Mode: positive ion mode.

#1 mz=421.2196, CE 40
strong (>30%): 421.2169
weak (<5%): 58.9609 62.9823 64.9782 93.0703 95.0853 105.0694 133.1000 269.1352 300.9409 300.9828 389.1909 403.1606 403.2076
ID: Fragments with one fitting formula: 105.0694 C8H9+, 95.0853 C7H11+, 93.0703 C7H9+. Formula: undetermined. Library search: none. Retention 358 s.

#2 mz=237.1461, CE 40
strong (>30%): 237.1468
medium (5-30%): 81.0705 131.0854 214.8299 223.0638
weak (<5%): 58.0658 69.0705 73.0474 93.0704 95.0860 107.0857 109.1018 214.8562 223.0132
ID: C12H22NaO3+; most likely C12H22O3 as [M+Na]+. No structure assigned. Estimated probability 0.78. The spectrum may be mixed. Retention 357 s.
Annotated peaks: m/z 69.0705 C5H9+; m/z 81.0705 C6H9+; m/z 93.0704 C7H9+; m/z 95.0860 C7H11+; m/z 107.0857 C8H11+; m/z 109.1018 C8H13+; m/z 131.0854 C10H11+; m/z 237.1468 precursor

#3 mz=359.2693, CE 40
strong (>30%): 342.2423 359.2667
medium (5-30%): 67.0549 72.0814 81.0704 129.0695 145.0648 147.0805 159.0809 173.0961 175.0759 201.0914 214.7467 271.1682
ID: Fragments with one fitting formula: 129.0695 C10H9+, 81.0704 C6H9+, 72.0814 C4H10N+, 67.0549 C5H7+. Formula: undetermined. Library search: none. The spectrum may be mixed. Retention 358 s.

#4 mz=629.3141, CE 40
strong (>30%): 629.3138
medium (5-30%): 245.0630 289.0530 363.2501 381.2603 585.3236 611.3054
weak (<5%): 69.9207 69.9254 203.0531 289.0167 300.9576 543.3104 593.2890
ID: C29H50NaO13+; most likely C29H50O13 as [M+Na]+. No structure assigned. Estimated probability 0.73. Retention 359 s.
Annotated peaks: m/z 203.0531 C6H12NaO6+; m/z 245.0630 C8H14NaO7+; m/z 289.0167 C8H10NaO10+; m/z 289.0530 C9H14NaO9+; m/z 363.2501 C20H36NaO4+; m/z 381.2603 C20H38NaO5+; m/z 585.3236 C28H50NaO11+ (CO2 lost); m/z 611.3054 C29H48NaO12+ (H2O lost); m/z 629.3138 precursor

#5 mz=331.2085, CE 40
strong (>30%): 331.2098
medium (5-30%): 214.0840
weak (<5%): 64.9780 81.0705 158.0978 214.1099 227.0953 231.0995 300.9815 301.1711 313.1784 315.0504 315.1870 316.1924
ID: Fragments with one fitting formula: 81.0705 C6H9+. Formula: undetermined. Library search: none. The spectrum may be mixed. Retention 358 s.

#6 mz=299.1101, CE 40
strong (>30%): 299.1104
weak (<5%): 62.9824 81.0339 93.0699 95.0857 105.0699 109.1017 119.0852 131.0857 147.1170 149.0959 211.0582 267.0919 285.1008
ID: Tentative composition C12H20NaO7+. The call may need more than this one scan. Estimated probability 0.80. The spectrum may be mixed. Retention 359 s.
Annotated peaks: m/z 81.0339 C5H5O+; m/z 93.0699 C7H9+; m/z 95.0857 C7H11+; m/z 105.0699 C8H9+; m/z 109.1017 C8H13+; m/z 119.0852 C9H11+; m/z 131.0857 C10H11+; m/z 147.1170 C11H15+; m/z 149.0959 C10H13O+; m/z 211.0582 C8H12NaO5+ (C4H8O2 lost); m/z 299.1104 precursor
Candidates for C12H20O7 [M+Na]+, with the chance of each: Triethyl citrate, CCOC(=O)CC(O)(CC(=O)OCC)C(=O)OCC: 53%; none of these: 47%

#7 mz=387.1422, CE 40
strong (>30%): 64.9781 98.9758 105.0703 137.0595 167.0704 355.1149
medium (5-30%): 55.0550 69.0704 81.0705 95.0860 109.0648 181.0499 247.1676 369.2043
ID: Tentative composition C21H23O7+. May be an in-source fragment. Estimated probability 0.59. The spectrum may be mixed. Retention 358 s.
Annotated peaks: m/z 55.0550 C4H7+; m/z 69.0704 C5H9+; m/z 81.0705 C6H9+; m/z 95.0860 C7H11+; m/z 105.0703 C8H9+; m/z 109.0648 C7H9O+; m/z 137.0595 C8H9O2+; m/z 167.0704 C9H11O3+; m/z 181.0499 C9H9O4+

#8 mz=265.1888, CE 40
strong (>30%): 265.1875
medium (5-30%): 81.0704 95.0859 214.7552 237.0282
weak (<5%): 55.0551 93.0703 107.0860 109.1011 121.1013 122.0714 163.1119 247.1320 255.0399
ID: Fragments with one fitting formula: 109.1011 C8H13+, 95.0859 C7H11+, 81.0704 C6H9+, 55.0551 C4H7+. Formula: undetermined. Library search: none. The spectrum may be mixed. Retention 359 s.

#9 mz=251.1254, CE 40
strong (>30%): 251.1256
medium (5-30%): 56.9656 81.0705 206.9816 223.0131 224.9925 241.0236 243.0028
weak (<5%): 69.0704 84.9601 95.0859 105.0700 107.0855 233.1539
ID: C12H20NaO4+; most likely C12H20O4 as [M+Na]+. No structure assigned. The spectrum may be mixed. Retention 357 s.

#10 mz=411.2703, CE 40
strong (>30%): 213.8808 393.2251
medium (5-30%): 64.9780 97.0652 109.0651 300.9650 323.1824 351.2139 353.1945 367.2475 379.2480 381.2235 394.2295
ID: Fragments with one fitting formula: 109.0651 C7H9O+, 97.0652 C6H9O+. Formula: undetermined. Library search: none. The spectrum may be mixed. Retention 358 s.

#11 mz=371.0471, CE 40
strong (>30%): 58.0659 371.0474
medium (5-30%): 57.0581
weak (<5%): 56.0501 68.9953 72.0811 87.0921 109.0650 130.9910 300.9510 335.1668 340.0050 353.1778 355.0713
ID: Precursor loses CH5N to 340.0050. Fragments with one fitting formula: 58.0659 C3H8N+. Tentative formulas, best first: C12H11N4O10+ (score 0.37, explains 67%). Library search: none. Retention 357 s.

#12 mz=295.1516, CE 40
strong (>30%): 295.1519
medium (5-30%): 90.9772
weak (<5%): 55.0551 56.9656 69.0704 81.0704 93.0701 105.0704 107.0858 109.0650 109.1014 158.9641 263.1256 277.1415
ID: The ion is C14H24NaO5+. This ion alone may not settle the call. Estimated probability 0.91. The spectrum may be mixed. Retention 358 s.
Annotated peaks: m/z 55.0551 C4H7+; m/z 69.0704 C5H9+; m/z 81.0704 C6H9+; m/z 93.0701 C7H9+; m/z 105.0704 C8H9+; m/z 107.0858 C8H11+; m/z 109.0650 C7H9O+; m/z 109.1014 C8H13+; m/z 263.1256 C13H20NaO4+ (CH4O lost); m/z 277.1415 C14H22NaO4+ (H2O lost); m/z 295.1519 precursor

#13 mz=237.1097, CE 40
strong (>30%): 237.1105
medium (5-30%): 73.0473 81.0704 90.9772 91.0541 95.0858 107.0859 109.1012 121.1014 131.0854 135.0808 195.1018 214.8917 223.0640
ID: C11H18NaO4+; most likely C11H18O4 as [M+Na]+. No structure assigned. This scan alone may not settle the call. Estimated probability 0.81. The spectrum may be mixed. Retention 358 s.
Annotated peaks: m/z 81.0704 C6H9+; m/z 91.0541 C7H7+; m/z 95.0858 C7H11+; m/z 107.0859 C8H11+; m/z 109.1012 C8H13+; m/z 121.1014 C9H13+; m/z 131.0854 C10H11+; m/z 135.0808 C9H11O+; m/z 195.1018 C11H15O3+ (H3NaO lost); m/z 237.1105 precursor

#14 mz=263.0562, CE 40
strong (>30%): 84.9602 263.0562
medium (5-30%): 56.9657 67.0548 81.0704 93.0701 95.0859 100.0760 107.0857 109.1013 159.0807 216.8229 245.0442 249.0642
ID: Fragments with one fitting formula: 107.0857 C8H11+, 100.0760 C5H10NO+, 93.0701 C7H9+, 67.0548 C5H7+. Formula: undetermined. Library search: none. The spectrum may be mixed. Retention 359 s.

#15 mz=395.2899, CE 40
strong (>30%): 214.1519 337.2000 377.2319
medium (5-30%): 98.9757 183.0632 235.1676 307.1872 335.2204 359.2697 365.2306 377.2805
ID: The ion is C22H39N2O4+. This scan alone may not settle the call. The spectrum may be mixed. Retention 358 s.

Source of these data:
Organism or sample type: Triticum aestivum
Instrument: Thermo Q Exactive HF-X Orbitrap
Sample metadata: method: positive polarity, C18; material: grain; strain: Zhengmai 7698; extract: 80% methanol; cultivar: ZM7698; sample source: wheat grains
Study: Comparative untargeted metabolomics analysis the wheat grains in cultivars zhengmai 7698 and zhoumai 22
